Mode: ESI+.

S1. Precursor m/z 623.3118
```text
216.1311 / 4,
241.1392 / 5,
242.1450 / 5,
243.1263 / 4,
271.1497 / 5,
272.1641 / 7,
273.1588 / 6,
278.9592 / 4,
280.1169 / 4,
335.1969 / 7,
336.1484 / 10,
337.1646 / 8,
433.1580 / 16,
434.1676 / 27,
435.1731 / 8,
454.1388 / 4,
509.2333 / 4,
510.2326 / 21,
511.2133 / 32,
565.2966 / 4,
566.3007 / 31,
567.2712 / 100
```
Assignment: Tentative composition C33H51O7P2+. What was isolated is the M+2 isotope of that ion. Observed at 38.0 min.

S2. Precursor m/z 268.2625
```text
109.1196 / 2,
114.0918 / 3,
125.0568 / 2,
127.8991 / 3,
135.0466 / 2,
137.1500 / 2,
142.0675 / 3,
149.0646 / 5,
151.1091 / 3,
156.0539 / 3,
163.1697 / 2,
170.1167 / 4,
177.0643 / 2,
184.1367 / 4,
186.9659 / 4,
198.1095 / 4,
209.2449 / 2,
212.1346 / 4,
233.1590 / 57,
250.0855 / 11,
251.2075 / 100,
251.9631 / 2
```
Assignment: Composition C17H34NO+; not identified further. This scan alone may not settle the call. Much of the strong signal is not assigned to this ion. Observed at 36.8 min.

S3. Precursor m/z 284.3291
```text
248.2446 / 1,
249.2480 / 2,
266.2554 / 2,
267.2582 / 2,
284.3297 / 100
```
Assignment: Tentative composition C19H42N+. This scan alone may not settle the call. Observed at 35.5 min.

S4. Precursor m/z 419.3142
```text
119.0374 / 6,
123.1178 / 11,
128.9526 / 26,
133.0068 / 6,
149.0227 / 100 [C8H5O3+],
164.9195 / 9,
167.0331 / 9 [C8H7O4+],
219.1727 / 6 [C15H23O+],
358.4111 / 7,
358.8188 / 7,
412.9431 / 7
```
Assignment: Tentative composition C26H43O4+. Class: Benzene and substituted derivatives. This scan alone may not settle the call. Confidence 0.83. Observed at 36.7 min.
Possible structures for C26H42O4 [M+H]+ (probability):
  Diisononyl phthalate, CC(C)CCCCCCOC(=O)c1ccccc1C(=O)OCCCCCCC(C)C (0.13)
  Octyl decyl phthalate, CCCCCCCCCCOC(=O)c1ccccc1C(=O)OCCCCCCCC (0.03)
  Dinonyl phthalate, CCCCCCCCCOC(=O)c1ccccc1C(=O)OCCCCCCCCC (0.03)
  not listed (0.81)

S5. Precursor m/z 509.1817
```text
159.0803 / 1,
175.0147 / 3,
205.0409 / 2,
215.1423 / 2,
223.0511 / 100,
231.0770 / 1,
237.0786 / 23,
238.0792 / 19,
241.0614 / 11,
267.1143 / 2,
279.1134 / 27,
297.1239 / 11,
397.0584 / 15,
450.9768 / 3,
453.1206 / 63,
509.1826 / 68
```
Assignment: Likely metal adduct ion. Confidence 0.66. Observed at 38.2 min.

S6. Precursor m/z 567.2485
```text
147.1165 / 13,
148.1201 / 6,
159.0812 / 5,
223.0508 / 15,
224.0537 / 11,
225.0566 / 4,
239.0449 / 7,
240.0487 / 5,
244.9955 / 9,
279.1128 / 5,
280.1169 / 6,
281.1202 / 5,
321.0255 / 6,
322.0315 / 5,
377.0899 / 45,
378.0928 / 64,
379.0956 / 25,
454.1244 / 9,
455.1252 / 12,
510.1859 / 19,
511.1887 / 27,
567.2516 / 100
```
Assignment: Precursor loses C4H8 to 511.1887. Small ions: 147.1165 C11H15+. Observed at 37.2 min.

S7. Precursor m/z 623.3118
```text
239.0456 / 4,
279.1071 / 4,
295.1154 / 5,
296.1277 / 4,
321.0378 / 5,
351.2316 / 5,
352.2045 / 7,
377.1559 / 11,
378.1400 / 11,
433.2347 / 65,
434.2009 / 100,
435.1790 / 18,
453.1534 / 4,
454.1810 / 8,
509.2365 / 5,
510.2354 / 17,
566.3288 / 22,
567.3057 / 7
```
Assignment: Tentative composition C33H51O7P2+. What was isolated is the M+2 isotope of that ion. Observed at 37.0 min.

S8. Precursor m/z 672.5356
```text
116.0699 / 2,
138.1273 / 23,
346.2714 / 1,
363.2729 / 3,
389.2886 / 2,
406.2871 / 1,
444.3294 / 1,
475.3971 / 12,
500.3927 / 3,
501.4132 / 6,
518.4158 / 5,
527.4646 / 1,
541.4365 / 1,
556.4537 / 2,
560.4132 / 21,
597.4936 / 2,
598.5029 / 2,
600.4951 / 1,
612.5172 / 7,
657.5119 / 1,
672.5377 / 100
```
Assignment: Candidate ion formulas, none certain: C38H74NO8+ (score 0.90, explains 92%). Top candidate: [M+H]+ of C38H73NO8. Under C38H74NO8+: peaks explained: 612.5172 C36H70NO6+, 598.5029 C35H68NO6+, 560.4132 C30H58NO8+, 556.4537 C32H62NO6+, 527.4646 C32H63O5+, 501.4132 C29H57O6+, 500.3927 C28H54NO6+, 475.3971 C27H55O6+, 444.3294 C24H46NO6+, 389.2886 C21H41O6+, 363.2729 C19H39O6+, 138.1273 C9H16N+, 116.0699 C5H10NO2+. Precursor loses C2H4O2 to 612.5172. Observed at 38.3 min.

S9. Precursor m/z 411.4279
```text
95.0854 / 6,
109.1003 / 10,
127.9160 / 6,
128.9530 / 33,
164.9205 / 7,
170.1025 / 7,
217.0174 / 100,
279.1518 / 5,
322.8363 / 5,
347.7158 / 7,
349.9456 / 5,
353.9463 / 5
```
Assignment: Small ions: 170.1025 C6H12N5O+, 109.1003 C8H13+, 95.0854 C7H11+. Observed at 39.2 min.

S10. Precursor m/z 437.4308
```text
95.0849 / 48 [C7H11+],
97.1006 / 73 [C7H13+],
109.1007 / 100 [C8H13+],
111.1163 / 82 [C8H15+],
121.1006 / 7 [C9H13+],
123.1163 / 71 [C9H15+],
125.1320 / 32 [C9H17+],
127.1113 / 17 [C8H15O+],
135.1167 / 7 [C10H15+],
137.1321 / 52 [C10H17+],
139.1477 / 8 [C10H19+],
149.1320 / 19 [C11H17+],
151.1476 / 72 [C11H19+],
163.1476 / 7 [C12H19+],
165.1633 / 27 [C12H21+],
177.1633 / 8 [C13H21+],
179.1789 / 12 [C13H23+],
191.1789 / 21 [C14H23+],
193.1942 / 13 [C14H25+],
233.2254 / 7 [C17H29+],
337.3450 / 8 [C23H45O+],
365.3400 / 8 [C24H45O2+ loss of C5H12]
```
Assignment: Likely formula C29H56O2 ([M+H]+, ion C29H57O2+). Confidence 0.86. Observed at 38.1 min.

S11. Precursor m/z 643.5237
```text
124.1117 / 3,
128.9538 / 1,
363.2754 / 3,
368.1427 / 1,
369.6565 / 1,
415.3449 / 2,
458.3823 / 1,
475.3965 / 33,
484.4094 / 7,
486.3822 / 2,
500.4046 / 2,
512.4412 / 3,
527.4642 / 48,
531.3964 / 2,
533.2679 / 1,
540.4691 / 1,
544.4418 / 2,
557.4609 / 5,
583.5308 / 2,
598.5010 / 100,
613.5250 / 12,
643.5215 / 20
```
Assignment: Likely inorganic or metal-containing ion. This scan alone may not settle the call. Confidence 0.52. Observed at 36.7 min.

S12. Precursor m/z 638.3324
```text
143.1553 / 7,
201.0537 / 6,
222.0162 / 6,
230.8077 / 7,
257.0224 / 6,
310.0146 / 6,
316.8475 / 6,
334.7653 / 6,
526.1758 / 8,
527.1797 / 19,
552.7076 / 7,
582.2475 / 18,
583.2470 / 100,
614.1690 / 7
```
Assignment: Tentative composition C33H54NO7P2+. This ion alone may not settle the call. Much of the strong signal is not assigned to this ion. Observed at 37.0 min.

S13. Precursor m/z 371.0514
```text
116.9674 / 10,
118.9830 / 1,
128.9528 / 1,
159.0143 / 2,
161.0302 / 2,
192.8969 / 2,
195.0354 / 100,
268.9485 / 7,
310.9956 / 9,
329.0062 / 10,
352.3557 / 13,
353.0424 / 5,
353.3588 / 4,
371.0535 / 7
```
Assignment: Likely metal adduct ion. Confidence 0.78. Observed at 36.3 min.

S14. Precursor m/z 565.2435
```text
159.0797 / 10 [C11H11O+],
175.0145 / 3,
193.0406 / 5,
197.1317 / 2,
205.0406 / 3,
213.1629 / 7 [C16H21+],
215.1421 / 29 [C15H19O+],
223.0509 / 60 [C11H12O3P+],
231.0770 / 3,
241.0615 / 6 [C11H14O4P+],
241.1947 / 2,
243.1735 / 6 [C17H23O+],
271.2045 / 35 [C19H27O+],
279.1132 / 57 [C15H20O3P+],
281.1295 / 2,
297.1238 / 7 [C15H22O4P+],
335.1754 / 18 [C19H28O3P+],
377.0902 / 8 [C15H23O7P2+],
397.0578 / 12 [C17H19O7P2+],
453.1204 / 56 [C21H27O7P2+],
509.1826 / 100 [C25H35O7P2+ loss of C4H8],
565.2448 / 30 [C29H43O7P2+ precursor]
```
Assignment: Tentative composition C29H43O7P2+. Confidence 0.58. Observed at 38.0 min.

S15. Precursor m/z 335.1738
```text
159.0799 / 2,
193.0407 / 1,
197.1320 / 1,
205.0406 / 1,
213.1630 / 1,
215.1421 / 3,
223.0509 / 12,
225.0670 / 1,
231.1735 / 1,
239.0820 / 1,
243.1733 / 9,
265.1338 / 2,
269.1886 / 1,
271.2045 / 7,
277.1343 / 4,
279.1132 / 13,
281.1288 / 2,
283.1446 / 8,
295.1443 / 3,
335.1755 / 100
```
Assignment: Candidate ion formulas, none certain: C20H28ClO2+ (score 0.31, explains 100%). Precursor loses C4H8 to 279.1132. Observed at 37.3 min.

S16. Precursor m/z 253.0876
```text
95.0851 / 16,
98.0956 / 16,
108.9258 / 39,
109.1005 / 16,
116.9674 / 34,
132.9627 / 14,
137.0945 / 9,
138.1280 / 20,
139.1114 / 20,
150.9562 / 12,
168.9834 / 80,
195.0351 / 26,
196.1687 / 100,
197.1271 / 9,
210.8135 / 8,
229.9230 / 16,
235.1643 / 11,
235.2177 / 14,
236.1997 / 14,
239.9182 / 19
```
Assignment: Small ions: 139.1114 C9H15O+, 109.1005 C8H13+, 95.0851 C7H11+. Observed at 35.8 min.

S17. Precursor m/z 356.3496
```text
94.8743 / 3,
95.0850 / 6 [C7H11+],
97.1003 / 4,
106.0621 / 3,
128.9530 / 11,
142.9052 / 2,
156.8641 / 3,
158.8898 / 3,
184.2053 / 5 [C12H26N+],
203.9513 / 3,
212.2348 / 5,
243.1138 / 3,
266.9972 / 7,
267.9983 / 12,
285.0072 / 6,
286.0079 / 10,
287.0058 / 3,
310.3454 / 14 [C21H44N+ loss of CH2O2],
316.8594 / 4,
328.3531 / 7,
338.3403 / 100 [C22H44NO+ loss of H2O],
339.3245 / 41 [C22H43O2+ loss of NH3]
```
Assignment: Likely formula C22H45NO2 ([M+H]+, ion C22H46NO2+). Confidence 0.82. Observed at 35.8 min.

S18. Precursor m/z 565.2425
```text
94.0321 / 5,
128.9527 / 10,
153.8650 / 5,
159.0803 / 9 [C11H11O+],
175.0154 / 5 [C6H8O4P+],
193.0396 / 7,
213.1632 / 8 [C16H21+],
215.1419 / 37 [C15H19O+],
223.0508 / 100 [C11H12O3P+],
241.0629 / 10,
264.7962 / 5,
271.2041 / 45 [C19H27O+],
279.1130 / 63 [C15H20O3P+],
297.1258 / 8 [C22H17O+],
313.0954 / 5 [C11H23O6P2+],
335.1769 / 13,
377.0901 / 12 [C15H23O7P2+],
397.0574 / 14 [C17H19O7P2+],
448.9338 / 5,
453.1205 / 52 [C21H27O7P2+],
509.1825 / 82 [C25H35O7P2+ loss of C4H8],
565.2426 / 23 [C29H43O7P2+ precursor]
```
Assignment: Tentative composition C29H43O7P2+. Confidence 0.58. Observed at 39.2 min.

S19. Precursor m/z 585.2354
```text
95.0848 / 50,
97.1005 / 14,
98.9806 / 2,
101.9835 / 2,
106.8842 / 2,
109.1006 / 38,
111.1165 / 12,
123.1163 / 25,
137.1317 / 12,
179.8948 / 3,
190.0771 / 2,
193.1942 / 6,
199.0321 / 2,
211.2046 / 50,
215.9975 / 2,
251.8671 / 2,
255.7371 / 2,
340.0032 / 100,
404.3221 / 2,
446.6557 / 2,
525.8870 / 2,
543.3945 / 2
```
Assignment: Small ions: 137.1317 C10H17+, 123.1163 C9H15+, 111.1165 C8H15+, 109.1006 C8H13+, 97.1005 C7H13+, 95.0848 C7H11+. Observed at 39.4 min.

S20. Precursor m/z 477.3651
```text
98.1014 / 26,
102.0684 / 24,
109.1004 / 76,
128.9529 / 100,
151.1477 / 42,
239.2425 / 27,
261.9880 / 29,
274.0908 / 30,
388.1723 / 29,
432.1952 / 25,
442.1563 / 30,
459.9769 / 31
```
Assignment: Tentative composition C28H49N2O4+. This scan alone may not settle the call. Observed at 39.1 min.

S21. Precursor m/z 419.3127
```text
95.0847 / 1,
109.1008 / 2,
117.0086 / 1,
121.0993 / 1,
144.1637 / 1,
147.0201 / 3,
147.1163 / 11 [C11H15+],
148.1195 / 9,
149.0227 / 100 [C8H5O3+],
149.1237 / 5,
160.0850 / 1,
165.0300 / 2,
166.0331 / 1,
167.0332 / 2,
224.0549 / 2,
229.0015 / 9,
230.0052 / 6,
231.0062 / 7,
306.0406 / 2,
307.0345 / 1,
362.0969 / 2,
363.0989 / 4
```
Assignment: Likely formula C26H42O4 ([M+H]+, ion C26H43O4+). Class: Benzene and substituted derivatives. Confidence 0.82. Observed at 37.8 min.
Possible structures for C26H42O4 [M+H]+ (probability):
  Diisononyl phthalate, CC(C)CCCCCCOC(=O)c1ccccc1C(=O)OCCCCCCC(C)C (0.09)
  Octyl decyl phthalate, CCCCCCCCCCOC(=O)c1ccccc1C(=O)OCCCCCCCC (0.06)
  Dinonyl phthalate, CCCCCCCCCOC(=O)c1ccccc1C(=O)OCCCCCCCCC (0.06)
  1-O-dodecyl 2-O-(4-methylpentyl) benzene-1,2-dicarboxylate, CCCCCCCCCCCCOC(=O)c1ccccc1C(=O)OCCCC(C)C (0.05)
  bis(2-ethylheptyl) benzene-1,2-dicarboxylate, CCCCCC(CC)COC(=O)c1ccccc1C(=O)OCC(CC)CCCCC (0.04)
  not listed (0.70)

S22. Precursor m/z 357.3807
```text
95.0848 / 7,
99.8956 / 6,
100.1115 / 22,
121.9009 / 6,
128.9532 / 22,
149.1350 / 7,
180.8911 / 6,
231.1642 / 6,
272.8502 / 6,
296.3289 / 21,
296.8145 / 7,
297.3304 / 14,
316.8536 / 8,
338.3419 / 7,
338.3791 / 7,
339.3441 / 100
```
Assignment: Small ions: 100.1115 C6H14N+, 95.0848 C7H11+. Observed at 39.3 min.

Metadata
Organism: Homo sapiens
MS platform: LTQ Orbitrap Velos
Treatment: MERS-CoV expressing RFP infection
Method: lipidomics, positive mode
Time: 18 hours
Material: Calu-3 2B4 cells
Dataset: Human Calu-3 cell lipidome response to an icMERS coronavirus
